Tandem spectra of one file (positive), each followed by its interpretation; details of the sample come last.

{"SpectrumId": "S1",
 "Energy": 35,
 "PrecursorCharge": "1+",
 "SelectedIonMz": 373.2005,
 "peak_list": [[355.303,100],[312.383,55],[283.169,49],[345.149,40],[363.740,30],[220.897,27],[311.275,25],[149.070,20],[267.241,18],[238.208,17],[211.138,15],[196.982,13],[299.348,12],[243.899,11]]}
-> Best ion formula, uncertain: C22H29O5+. Much of the strong signal is not assigned to this ion. Retention time: 78.8 min.

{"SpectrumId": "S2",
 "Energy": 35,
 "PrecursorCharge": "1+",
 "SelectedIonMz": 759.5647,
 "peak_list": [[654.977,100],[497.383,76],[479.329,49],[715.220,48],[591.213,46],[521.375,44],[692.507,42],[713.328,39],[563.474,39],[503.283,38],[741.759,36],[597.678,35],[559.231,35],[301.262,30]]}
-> Best ion formula, uncertain: C41H80N2O8P+. Retention time: 84.4 min.

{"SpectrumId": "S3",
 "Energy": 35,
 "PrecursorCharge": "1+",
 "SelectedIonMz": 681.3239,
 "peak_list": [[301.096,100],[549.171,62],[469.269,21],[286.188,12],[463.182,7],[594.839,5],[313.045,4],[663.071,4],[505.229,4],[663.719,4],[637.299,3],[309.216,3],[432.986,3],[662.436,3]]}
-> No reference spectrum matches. Ranked ion formulas (unconfirmed): C25H53N4O15S+, score 0.18. Retention time: 76.1 min.

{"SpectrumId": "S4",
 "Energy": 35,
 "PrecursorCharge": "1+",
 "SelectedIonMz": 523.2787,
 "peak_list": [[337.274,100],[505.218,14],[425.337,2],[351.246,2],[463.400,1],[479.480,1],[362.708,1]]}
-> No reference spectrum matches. Ranked ion formulas (unconfirmed): C22H43N4O8S+, score 0.22. Retention time: 86.8 min.

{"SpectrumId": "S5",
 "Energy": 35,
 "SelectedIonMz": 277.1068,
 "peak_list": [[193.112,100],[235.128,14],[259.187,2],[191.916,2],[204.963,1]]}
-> Ion formula C15H17O5+; adduct and structure open. A better scan would help confirm this. Much of the strong signal is not assigned to this ion. Retention time: 74.9 min.

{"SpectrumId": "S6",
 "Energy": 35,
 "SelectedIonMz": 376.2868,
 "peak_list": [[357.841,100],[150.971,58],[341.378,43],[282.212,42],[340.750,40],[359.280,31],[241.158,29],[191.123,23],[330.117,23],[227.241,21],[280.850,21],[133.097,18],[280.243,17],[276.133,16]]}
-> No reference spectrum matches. No confident formula. Retention time: 80.2 min.

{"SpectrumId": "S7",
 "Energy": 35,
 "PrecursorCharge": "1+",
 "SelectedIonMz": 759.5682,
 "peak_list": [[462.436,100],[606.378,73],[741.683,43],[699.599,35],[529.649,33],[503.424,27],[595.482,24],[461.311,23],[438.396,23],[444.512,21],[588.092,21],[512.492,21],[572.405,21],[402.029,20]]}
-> Best ion formula, uncertain: C42H81NO8P+. The selected precursor is its M+1 isotope peak. Retention time: 88.8 min.

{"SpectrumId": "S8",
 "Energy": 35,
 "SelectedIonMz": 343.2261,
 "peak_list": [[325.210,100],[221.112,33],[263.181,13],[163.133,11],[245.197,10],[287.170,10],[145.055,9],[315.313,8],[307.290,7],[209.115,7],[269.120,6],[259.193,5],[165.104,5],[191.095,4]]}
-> Best ion formula, uncertain: C22H31O3+. Much of the strong signal is not assigned to this ion. Retention time: 85.8 min.

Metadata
Listed for the study as a whole: Petroselinum crispum, blank sample
Instrument: LTQ-FT (Thermo Fisher Scientific)
Sample metadata: organism: Petroselinum crispum; cultivar: Paramount; treatment: greenhouse grown, 15N labeled; tissue: shoot
Dataset: LC-MS analysis of parsley
